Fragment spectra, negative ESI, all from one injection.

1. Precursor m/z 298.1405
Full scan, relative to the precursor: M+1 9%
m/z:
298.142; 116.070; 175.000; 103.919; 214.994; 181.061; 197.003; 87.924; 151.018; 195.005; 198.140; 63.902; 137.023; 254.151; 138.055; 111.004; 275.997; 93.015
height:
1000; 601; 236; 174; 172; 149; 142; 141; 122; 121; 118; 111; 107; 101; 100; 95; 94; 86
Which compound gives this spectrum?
Losses from the precursor: CO2 to 254.151. Formula: undetermined. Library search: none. Elutes at 5.4 min. Collision energy 40.

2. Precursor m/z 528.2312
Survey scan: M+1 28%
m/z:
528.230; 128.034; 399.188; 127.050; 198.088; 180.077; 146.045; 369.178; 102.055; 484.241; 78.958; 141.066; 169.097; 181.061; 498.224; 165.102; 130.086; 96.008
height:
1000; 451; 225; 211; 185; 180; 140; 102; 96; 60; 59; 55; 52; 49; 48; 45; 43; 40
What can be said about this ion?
Losses from the precursor: CO2 to 484.241, C5H7NO3 to 399.188. Formula candidates: C20H39N3O11P- 0.14. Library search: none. Elutes at 5.4 min. Collision energy 40.

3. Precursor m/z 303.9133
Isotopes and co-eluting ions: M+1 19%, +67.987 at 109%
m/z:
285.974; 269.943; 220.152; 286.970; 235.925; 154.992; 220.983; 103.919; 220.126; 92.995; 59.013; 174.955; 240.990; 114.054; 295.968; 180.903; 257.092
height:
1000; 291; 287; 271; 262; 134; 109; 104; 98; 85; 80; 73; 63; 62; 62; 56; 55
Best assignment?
Likely inorganic or metal-containing ion. Elutes at 5.4 min. Collision energy 40.

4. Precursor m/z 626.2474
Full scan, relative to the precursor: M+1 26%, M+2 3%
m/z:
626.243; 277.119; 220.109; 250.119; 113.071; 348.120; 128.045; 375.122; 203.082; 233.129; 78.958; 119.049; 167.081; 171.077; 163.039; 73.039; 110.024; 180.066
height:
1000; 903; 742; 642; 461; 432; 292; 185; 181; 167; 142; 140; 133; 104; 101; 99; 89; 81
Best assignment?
Formula: undetermined. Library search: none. Elutes at 5.4 min. Collision energy 40.

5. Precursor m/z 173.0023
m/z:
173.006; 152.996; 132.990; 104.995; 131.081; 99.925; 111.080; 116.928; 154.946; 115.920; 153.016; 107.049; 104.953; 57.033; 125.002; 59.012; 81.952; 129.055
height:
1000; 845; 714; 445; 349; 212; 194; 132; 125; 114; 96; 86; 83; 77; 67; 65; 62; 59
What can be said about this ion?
Losses from the precursor: HF to 152.996. Formula: undetermined. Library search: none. The spectrum may be mixed. Elutes at 5.4 min. Collision energy 40.

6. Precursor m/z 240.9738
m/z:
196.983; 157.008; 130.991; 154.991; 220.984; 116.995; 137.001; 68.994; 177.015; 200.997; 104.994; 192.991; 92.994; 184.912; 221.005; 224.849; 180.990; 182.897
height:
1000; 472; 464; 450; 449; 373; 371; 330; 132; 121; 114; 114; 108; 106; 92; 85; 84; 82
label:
C4F7O- loss of CO2; -; -; -; -; C5F3- loss of F4O3; -; CF3- loss of C4F4O3; -; -; C4F3- loss of CF4O3; -; C3F3- loss of C2F4O3; -; -; -; -; -
Annotation?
Tentative composition C5F7O3-. The spectrum may be mixed. Elutes at 5.4 min. Collision energy 40.

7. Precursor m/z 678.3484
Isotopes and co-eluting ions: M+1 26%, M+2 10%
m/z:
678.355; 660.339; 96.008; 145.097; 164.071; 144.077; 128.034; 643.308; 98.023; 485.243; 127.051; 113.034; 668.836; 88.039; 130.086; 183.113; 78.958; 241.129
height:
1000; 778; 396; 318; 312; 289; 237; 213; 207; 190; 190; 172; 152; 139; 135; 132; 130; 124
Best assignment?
Losses from the precursor: H2O to 660.339, H2O + NH3 to 643.308. Formula: undetermined. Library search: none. Elutes at 5.4 min. Collision energy 40.

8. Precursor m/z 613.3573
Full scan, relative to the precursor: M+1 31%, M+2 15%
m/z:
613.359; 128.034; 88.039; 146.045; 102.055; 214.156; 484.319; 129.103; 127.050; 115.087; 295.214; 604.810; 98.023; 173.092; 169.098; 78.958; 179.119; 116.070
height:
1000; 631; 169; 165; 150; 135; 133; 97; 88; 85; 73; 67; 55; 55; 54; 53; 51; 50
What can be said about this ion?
Formula: undetermined. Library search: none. Elutes at 5.4 min. Collision energy 40.

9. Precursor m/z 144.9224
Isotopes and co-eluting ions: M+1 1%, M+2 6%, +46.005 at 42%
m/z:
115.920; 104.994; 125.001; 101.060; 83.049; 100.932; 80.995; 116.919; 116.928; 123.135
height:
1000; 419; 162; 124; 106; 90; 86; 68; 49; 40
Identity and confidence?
Probably not a sample metabolite as such: iron adduct ion, FeC2HO4-. Elutes at 5.4 min. Collision energy 40.

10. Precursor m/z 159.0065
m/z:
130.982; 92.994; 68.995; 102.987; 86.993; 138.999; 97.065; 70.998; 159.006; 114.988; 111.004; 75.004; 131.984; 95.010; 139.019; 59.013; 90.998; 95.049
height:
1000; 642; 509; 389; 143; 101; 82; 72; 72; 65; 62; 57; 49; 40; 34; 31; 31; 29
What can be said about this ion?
Composition C7H4NaO3-; not identified further. This ion alone may not settle the call. Much of the strong signal is not assigned to this ion. The spectrum may be mixed. Elutes at 5.4 min. Collision energy 40.

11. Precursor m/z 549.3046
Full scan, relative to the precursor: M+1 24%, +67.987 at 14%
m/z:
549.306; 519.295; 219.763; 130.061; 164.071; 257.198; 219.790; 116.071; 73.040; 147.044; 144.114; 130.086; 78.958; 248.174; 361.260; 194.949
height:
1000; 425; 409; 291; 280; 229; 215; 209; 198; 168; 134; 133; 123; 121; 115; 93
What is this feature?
Losses from the precursor: CH2O to 519.295. Formula: undetermined. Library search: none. Elutes at 5.4 min. Collision energy 40.

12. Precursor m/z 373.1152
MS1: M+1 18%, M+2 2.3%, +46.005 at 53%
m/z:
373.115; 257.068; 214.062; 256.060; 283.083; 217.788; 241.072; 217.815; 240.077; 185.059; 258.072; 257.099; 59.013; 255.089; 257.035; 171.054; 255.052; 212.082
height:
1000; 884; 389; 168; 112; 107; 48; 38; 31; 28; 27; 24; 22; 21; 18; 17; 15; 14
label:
C17H17N4O6- (precursor); C12H9N4O3- loss of C5H8O3; C11H8N3O2- loss of C6H9NO4; C14H10NO4- loss of C3H7N3O2; C14H11N4O3- loss of C3H6O3; -; C12H9N4O2- loss of C5H8O4; -; -; -; -; -; -; -; -; -; -; -
Best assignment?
Likely formula C17H18N4O6 ([M-H]-, ion C17H17N4O6-). Elutes at 5.4 min. Collision energy 40.

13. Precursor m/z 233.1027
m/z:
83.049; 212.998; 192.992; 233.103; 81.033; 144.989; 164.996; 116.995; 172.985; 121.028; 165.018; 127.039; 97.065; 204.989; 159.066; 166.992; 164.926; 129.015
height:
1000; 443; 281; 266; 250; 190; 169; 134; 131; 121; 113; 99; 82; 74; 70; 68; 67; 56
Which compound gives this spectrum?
Tentative composition C10H17O6-. The spectrum may be mixed. Elutes at 5.4 min. Collision energy 40.

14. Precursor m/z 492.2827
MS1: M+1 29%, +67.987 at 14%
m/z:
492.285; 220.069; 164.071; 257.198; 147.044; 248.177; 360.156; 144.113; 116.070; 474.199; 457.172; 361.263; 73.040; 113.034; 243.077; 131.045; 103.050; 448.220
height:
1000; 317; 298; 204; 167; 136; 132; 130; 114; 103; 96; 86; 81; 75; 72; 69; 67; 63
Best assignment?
Formula: undetermined. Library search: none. Elutes at 5.5 min. Collision energy 40.

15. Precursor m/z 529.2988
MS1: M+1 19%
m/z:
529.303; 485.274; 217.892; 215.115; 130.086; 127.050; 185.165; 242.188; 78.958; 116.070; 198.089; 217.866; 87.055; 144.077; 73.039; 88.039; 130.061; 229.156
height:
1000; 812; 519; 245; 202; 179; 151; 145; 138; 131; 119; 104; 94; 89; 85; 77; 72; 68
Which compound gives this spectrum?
Formula: undetermined. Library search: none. Elutes at 5.5 min. Collision energy 40.

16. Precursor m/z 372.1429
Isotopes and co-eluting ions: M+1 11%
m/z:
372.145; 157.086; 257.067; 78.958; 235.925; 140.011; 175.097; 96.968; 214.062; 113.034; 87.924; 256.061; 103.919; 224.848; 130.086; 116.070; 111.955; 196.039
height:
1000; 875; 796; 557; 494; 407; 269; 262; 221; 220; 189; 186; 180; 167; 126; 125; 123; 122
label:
C13H27NO9P- (precursor); C8H13O3-; -; O3P-; -; C2H7NO4P-; C8H15O4- loss of C5H12NO5P; H2O4P-; -; -; -; C7H15NO7P- loss of C6H12O2; -; -; C6H12NO2-; C5H10NO2-; -; -
Best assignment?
Tentative composition C13H27NO9P-. This ion alone may not settle the call. Elutes at 5.5 min. Collision energy 40.

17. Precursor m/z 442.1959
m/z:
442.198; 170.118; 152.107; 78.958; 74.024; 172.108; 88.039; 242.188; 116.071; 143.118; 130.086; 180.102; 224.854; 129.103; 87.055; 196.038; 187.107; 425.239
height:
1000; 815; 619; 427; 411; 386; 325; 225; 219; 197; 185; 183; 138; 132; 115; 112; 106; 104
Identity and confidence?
Formula: undetermined. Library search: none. The spectrum may be mixed. Elutes at 5.5 min. Collision energy 40.

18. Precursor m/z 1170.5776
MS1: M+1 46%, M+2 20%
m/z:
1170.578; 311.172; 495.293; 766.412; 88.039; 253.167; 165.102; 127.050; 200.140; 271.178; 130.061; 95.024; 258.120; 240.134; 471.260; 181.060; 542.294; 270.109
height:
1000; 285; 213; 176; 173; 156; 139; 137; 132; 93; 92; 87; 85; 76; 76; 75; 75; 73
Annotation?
Formula: undetermined. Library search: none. Elutes at 5.5 min. Collision energy 40.

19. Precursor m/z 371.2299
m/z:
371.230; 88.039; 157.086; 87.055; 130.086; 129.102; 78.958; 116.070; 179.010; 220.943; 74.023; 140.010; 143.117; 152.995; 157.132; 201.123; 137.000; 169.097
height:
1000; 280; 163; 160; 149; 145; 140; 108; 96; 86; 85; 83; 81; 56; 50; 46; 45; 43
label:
C17H31N4O5- (precursor); C3H6NO2-; C8H13O3-; C3H7N2O-; C6H12NO2-; C6H13N2O-; -; C5H10NO2-; -; -; -; C4H2N3O3-; C7H15N2O-; -; -; C9H17N2O3- loss of C8H14N2O2; -; C8H13N2O2-
What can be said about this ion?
Likely formula C17H32N4O5 ([M-H]-, ion C17H31N4O5-). Likely class: Polypeptides. A better scan would help confirm this. The spectrum may be mixed. Elutes at 5.5 min. Collision energy 40.
Possible structures for C17H32N4O5 [M-H]- (probability): CC(C)C(N)C(=O)NCC(=O)NC(C(=O)NC(C(=O)O)C(C)C)C(C)C (in silico) (0.10) | not listed (0.90)

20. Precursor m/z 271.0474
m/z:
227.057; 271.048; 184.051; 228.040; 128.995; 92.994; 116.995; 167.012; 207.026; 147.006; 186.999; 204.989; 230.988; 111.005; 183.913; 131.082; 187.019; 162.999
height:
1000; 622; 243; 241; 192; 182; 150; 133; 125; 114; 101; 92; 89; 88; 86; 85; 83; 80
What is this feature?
Losses from the precursor: CO2 to 227.057. Formula: undetermined. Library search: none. The spectrum may be mixed. Elutes at 5.5 min. Collision energy 40.

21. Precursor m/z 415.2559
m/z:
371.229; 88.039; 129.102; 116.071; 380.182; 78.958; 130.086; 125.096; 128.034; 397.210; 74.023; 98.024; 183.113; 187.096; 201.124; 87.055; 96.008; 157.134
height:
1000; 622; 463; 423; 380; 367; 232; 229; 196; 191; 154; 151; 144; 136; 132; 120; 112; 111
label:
C17H31N4O5- loss of C2H4O; C3H6NO2-; C6H13N2O-; C5H10NO2-; -; -; C6H12NO2-; C8H13O-; C5H6NO3-; -; C2H4NO2-; C4H4NO2-; C9H15N2O2-; C9H15O4-; C9H17N2O3-; C3H7N2O-; C4H2NO2-; C8H17N2O-
Annotation?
Tentative composition C19H35N4O6-. This ion alone may not settle the call. The spectrum may be mixed. Elutes at 5.5 min. Collision energy 40.

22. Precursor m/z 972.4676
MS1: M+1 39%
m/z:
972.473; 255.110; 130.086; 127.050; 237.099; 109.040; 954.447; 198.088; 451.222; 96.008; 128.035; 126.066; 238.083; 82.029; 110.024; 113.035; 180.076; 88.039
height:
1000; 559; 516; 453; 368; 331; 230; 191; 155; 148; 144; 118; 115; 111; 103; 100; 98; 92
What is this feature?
Formula: undetermined. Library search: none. Elutes at 5.5 min. Collision energy 40.

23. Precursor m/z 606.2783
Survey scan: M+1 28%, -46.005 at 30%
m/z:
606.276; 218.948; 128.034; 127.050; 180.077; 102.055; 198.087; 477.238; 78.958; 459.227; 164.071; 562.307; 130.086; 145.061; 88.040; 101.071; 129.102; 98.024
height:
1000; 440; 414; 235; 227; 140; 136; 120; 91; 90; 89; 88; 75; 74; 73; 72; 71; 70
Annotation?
Losses from the precursor: C5H7NO3 to 477.238. Formula: undetermined. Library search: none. Elutes at 5.5 min. Collision energy 40.

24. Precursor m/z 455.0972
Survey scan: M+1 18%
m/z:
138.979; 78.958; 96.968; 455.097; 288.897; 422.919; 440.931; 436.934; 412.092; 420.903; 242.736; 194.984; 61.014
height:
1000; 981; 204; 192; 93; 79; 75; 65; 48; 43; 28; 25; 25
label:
C2H4O5P-; O3P- metaphosphate; H2O4P- dihydrogen phosphate; C17H20N4O9P- (precursor); -; -; -; -; C16H19N3O8P- loss of HNCO; -; -; -; -
What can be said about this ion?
[M-H]- of C17H21N4O9P, probably flavin mononucleotide, Cc1cc2nc3c(O)nc(=O)nc-3n(CC(O)C(O)C(O)COP(=O)(O)O)c2cc1C. Elutes at 5.6 min. Collision energy 40.
Possible structures for C17H21N4O9P [M-H]- (probability): flavin mononucleotide, Cc1cc2nc3c(O)nc(=O)nc-3n(CC(O)C(O)C(O)COP(=O)(O)O)c2cc1C (0.75) | Cc1ccc2c(nc3c(=O)[nH]c(=O)nc-3n2CC(O)C(O)C(O)COP(=O)(O)O)c1C (0.08) | Cc1cc2nc3c(=O)n(P(=O)(O)O)c(=O)nc-3n(CC(O)C(O)C(O)CO)c2cc1C (0.04) | not listed (0.13)

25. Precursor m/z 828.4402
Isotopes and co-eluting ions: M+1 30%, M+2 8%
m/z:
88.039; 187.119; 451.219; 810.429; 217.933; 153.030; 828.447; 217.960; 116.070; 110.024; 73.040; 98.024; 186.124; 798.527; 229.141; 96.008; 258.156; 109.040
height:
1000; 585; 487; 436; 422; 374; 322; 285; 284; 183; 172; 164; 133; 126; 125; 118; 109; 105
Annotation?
Losses from the precursor: H2O to 810.429. Formula: undetermined. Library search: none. Elutes at 5.6 min. Collision energy 40.

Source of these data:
Sample origin: Edwardsiella tarda
Mass spectrometer: Agilent 6470A
This injection: strain: ATCC 15947; time: 5 h; medium: M9 minimal medium; material: Bacterial cells; treatment: exogenous L-arginine; sample source: Wild-type
Dataset: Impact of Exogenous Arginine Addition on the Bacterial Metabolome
